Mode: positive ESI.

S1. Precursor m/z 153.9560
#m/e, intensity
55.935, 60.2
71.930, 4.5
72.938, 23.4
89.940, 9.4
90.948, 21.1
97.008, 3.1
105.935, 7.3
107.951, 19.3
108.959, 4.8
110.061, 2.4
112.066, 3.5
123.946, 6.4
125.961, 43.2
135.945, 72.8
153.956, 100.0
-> Likely iron adduct ion: FeC2H5NO2Na+. Elutes at 4.5 min.

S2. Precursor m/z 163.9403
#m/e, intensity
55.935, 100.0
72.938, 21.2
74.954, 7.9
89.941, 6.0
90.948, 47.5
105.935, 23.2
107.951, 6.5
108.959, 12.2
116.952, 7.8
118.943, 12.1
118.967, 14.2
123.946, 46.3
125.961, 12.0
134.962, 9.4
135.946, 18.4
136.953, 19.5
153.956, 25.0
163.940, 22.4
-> Reads as inorganic or metal-containing ion. Elutes at 4.5 min.

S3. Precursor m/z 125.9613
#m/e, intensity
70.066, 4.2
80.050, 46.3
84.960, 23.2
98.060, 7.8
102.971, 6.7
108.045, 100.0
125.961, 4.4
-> Unassigned. Elutes at 4.5 min.

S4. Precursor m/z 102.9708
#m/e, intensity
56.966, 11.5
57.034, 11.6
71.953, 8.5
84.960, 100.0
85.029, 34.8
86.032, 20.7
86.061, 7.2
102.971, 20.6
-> Neutral losses: H2O to 84.960, CH2O2 to 56.966. Elutes at 4.5 min.

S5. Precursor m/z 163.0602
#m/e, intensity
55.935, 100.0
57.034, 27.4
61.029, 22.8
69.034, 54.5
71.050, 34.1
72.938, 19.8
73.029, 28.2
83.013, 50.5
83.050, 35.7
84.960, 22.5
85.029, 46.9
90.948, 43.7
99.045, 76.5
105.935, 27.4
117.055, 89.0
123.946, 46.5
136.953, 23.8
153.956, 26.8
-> Composition C6H11O5+; not identified further. Elutes at 4.5 min.
Peak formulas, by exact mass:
m/z 57.034 C3H5O+
m/z 61.029 C2H5O2+
m/z 69.034 C4H5O+
m/z 71.050 C4H7O+
m/z 73.029 C3H5O2+
m/z 83.013 C4H3O2+
m/z 83.050 C5H7O+
m/z 85.029 C4H5O2+
m/z 99.045 C5H7O2+
m/z 117.055 C5H9O3+

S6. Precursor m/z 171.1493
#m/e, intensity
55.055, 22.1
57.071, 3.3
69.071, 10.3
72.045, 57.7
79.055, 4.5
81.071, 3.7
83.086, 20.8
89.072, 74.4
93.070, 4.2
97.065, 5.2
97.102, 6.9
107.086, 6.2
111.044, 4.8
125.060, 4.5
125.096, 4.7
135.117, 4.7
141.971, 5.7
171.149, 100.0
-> Ion C9H19N2O+, likely [M+H]+ of C9H18N2O; structure open. Elutes at 4.5 min.
Chance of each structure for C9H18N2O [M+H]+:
3-Cyclohexyl-1,1-dimethylurea, CN(C)C(=O)NC1CCCCC1, p=46%
something else, p=54%
Peak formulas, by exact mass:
m/z 55.055 C4H7+
m/z 57.071 C4H9+
m/z 69.071 C5H9+
m/z 72.045 C3H6NO+
m/z 79.055 C6H7+
m/z 81.071 C6H9+
m/z 83.086 C6H11+
m/z 89.072 C3H9N2O+
m/z 93.070 C7H9+
m/z 97.065 C6H9O+
m/z 97.102 C7H13+
m/z 107.086 C8H11+
m/z 125.096 C8H13O+
m/z 171.149 precursor

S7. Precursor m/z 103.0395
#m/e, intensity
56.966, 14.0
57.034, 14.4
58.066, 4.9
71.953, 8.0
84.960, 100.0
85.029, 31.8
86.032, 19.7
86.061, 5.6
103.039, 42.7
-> Ion C4H7O3+, likely [M+H]+ of C4H6O3; structure open. Much of the strong signal is not assigned to this ion. Elutes at 4.5 min.

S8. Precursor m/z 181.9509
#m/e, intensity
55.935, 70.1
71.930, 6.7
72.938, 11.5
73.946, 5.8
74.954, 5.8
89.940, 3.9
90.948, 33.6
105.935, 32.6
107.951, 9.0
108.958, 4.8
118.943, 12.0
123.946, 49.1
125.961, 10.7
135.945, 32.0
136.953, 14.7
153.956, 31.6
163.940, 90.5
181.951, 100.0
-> Reads as inorganic or metal-containing ion. Elutes at 4.6 min.

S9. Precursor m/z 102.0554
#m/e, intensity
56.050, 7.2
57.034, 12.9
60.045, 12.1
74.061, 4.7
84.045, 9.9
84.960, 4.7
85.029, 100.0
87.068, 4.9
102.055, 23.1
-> Ion C4H8NO2+, likely [M+H]+ of C4H7NO2; structure open. Elutes at 4.6 min.
Chance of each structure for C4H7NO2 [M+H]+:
Acetoacetamide, CC(=O)CC(N)=O, p=26%
something else, p=74%
Peak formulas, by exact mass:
m/z 56.050 C3H6N+
m/z 57.034 C3H5O+
m/z 60.045 C2H6NO+
m/z 74.061 C3H8NO+
m/z 84.045 C4H6NO+
m/z 85.029 C4H5O2+
m/z 102.055 precursor

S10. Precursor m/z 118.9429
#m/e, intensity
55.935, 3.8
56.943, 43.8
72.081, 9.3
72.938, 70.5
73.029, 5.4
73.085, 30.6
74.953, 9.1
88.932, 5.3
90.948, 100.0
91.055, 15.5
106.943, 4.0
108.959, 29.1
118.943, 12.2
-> Reads as inorganic or metal-containing ion. Elutes at 4.6 min.

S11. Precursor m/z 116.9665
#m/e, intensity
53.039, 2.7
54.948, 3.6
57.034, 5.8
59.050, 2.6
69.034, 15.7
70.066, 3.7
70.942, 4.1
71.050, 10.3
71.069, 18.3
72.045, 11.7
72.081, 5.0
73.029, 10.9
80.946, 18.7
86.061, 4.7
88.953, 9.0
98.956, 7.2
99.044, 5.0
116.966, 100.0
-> Neutral losses: H2O to 98.956, 2 H2O to 80.946. Elutes at 4.6 min.

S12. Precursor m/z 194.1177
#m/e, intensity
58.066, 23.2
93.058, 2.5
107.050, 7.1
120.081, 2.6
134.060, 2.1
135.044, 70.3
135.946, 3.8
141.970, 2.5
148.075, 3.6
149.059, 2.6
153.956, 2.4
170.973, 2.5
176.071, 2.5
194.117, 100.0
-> Tentatively (4-carboxyphenyl)methyl-trimethylazanium, C[N+](C)(C)Cc1ccc(C(=O)O)cc1 (C11H16NO2, [M]+). Elutes at 4.6 min.
Chance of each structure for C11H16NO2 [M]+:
(4-carboxyphenyl)methyl-trimethylazanium, C[N+](C)(C)Cc1ccc(C(=O)O)cc1, p=56%
(3-carboxyphenyl)methyl-trimethylazanium, C[N+](C)(C)Cc1cccc(C(=O)O)c1, p=6%
something else, p=38%
Peak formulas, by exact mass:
m/z 58.066 C3H8N+
m/z 107.050 C7H7O+
m/z 135.044 C8H7O2+
m/z 148.075 C9H10NO+
m/z 194.117 precursor

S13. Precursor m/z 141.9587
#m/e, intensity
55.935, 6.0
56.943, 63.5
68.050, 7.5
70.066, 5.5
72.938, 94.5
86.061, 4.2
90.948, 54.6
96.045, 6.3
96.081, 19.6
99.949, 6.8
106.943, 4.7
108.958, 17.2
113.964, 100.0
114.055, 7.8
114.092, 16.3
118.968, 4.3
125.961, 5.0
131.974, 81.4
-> Reads as inorganic or metal-containing ion. Elutes at 4.6 min.

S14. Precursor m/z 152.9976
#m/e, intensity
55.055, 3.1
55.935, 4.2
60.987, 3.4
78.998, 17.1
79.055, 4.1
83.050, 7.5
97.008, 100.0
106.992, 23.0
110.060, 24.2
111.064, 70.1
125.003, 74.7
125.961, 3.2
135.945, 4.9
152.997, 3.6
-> Reads as metal adduct ion. Elutes at 4.6 min.

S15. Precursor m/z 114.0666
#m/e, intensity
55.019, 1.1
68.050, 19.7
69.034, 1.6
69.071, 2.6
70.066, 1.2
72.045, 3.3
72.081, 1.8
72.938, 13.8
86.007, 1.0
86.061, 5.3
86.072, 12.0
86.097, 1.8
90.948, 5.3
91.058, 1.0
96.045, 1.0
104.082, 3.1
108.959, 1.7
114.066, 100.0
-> Best ion formula, uncertain: C4H8N3O+. Elutes at 4.6 min.

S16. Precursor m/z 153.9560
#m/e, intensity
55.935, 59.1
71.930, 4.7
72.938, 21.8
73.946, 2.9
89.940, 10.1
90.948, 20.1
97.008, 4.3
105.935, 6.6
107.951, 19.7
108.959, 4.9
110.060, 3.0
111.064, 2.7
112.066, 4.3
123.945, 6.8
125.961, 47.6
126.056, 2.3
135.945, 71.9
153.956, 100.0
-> Likely iron adduct ion: FeC2H5NO2Na+. Elutes at 4.6 min.

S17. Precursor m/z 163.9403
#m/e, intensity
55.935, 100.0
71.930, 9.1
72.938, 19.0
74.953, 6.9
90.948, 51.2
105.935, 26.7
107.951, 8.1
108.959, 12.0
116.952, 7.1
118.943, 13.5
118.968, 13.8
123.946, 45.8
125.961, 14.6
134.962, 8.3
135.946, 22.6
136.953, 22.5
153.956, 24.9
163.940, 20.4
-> Reads as inorganic or metal-containing ion. Elutes at 4.6 min.

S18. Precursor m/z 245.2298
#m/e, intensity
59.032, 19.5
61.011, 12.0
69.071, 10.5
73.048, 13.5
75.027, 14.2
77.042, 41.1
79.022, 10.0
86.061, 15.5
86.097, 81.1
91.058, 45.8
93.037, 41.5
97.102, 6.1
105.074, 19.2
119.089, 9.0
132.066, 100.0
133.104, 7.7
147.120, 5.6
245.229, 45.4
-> No annotation. Elutes at 4.6 min.

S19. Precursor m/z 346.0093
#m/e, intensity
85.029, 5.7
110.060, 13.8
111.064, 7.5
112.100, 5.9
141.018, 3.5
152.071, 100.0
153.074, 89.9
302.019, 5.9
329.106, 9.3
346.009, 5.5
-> Likely iron adduct ion: FeC10H14N2O8+. This scan alone may not settle the call. Elutes at 4.6 min.

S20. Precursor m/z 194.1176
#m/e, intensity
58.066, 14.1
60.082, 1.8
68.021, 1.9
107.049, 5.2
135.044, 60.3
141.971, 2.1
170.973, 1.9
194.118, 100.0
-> Tentatively (4-carboxyphenyl)methyl-trimethylazanium, C[N+](C)(C)Cc1ccc(C(=O)O)cc1 (C11H16NO2, [M]+). Elutes at 4.7 min.
Chance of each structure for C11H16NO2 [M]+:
(4-carboxyphenyl)methyl-trimethylazanium, C[N+](C)(C)Cc1ccc(C(=O)O)cc1, p=57%
(3-carboxyphenyl)methyl-trimethylazanium, C[N+](C)(C)Cc1cccc(C(=O)O)c1, p=6%
something else, p=37%
Peak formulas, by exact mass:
m/z 58.066 C3H8N+
m/z 107.049 C7H7O+
m/z 135.044 C8H7O2+
m/z 194.118 precursor

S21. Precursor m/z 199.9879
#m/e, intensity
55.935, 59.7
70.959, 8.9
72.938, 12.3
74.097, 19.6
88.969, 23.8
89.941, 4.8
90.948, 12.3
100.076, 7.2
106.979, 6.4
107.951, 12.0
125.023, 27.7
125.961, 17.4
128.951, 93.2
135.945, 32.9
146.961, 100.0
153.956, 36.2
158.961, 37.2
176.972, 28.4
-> Reads as inorganic or metal-containing ion. Elutes at 4.7 min.

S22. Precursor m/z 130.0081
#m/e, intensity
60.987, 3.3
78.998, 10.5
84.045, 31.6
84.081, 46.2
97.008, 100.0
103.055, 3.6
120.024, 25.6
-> Likely aluminium adduct ion: AlC3H5NO3+. Elutes at 4.7 min.

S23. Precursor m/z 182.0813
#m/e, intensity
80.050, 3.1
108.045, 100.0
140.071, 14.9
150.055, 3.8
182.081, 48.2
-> Tentatively N-(4-hydroxy-3-methoxyphenyl)acetamide, COc1cc(NC(C)=O)ccc1O (C9H11NO3, [M+H]+). Elutes at 4.7 min.
Chance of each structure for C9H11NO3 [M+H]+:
N-(4-hydroxy-3-methoxyphenyl)acetamide, COc1cc(NC(C)=O)ccc1O, p=53%
N-(3-hydroxy-4-methoxyphenyl)acetamide, COc1ccc(NC(C)=O)cc1O, p=9%
something else, p=38%
Peak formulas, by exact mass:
m/z 108.045 C6H6NO+
m/z 140.071 C7H10NO2+
m/z 182.081 precursor

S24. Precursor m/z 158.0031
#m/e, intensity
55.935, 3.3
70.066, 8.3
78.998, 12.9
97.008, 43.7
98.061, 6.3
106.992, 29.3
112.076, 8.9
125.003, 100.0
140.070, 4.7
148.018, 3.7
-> Unknown. Elutes at 4.8 min.

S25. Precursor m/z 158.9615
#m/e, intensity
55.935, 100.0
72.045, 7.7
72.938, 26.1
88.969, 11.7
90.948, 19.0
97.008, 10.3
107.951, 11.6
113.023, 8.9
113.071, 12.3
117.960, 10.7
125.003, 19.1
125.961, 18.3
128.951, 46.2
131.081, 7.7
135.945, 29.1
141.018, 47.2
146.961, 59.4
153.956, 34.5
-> Likely iron adduct ion: FeC3H5NO3+. Elutes at 4.8 min.

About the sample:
Organism: Homo sapiens
Study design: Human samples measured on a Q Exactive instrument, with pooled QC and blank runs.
Method: Q Exactive
Project: data grenoble-08-06-2020-blabla
